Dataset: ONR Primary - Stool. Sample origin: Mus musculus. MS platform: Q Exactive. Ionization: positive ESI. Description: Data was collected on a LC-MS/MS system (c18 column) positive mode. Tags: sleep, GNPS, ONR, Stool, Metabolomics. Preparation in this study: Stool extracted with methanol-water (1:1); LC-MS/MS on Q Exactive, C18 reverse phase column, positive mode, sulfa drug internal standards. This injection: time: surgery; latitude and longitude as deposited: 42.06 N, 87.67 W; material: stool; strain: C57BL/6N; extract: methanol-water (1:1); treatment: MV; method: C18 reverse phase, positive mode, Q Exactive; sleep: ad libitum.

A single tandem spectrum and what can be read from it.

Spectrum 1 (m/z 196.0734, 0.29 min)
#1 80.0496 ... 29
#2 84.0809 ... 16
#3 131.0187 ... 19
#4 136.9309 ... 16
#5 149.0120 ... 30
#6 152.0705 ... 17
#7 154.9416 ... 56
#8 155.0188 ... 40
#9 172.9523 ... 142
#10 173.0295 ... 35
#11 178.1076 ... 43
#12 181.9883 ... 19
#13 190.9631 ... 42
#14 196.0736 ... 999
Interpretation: Ion formula probably C8H15KNO2+. Another ion of the same compound would help confirm this.
